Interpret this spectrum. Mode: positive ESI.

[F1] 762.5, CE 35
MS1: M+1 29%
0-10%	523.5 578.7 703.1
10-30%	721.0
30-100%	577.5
Tentative composition C40H77NO10P+. Likely class: Glycerophospholipids. It comes off at 66.2 min.

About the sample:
Listed for the study as a whole: food metagenome, blank sample
Mass spectrometer: LTQ-FT (Thermo Fisher Scientific)
This injection: food: Bread; organism: food metagenome
Dataset: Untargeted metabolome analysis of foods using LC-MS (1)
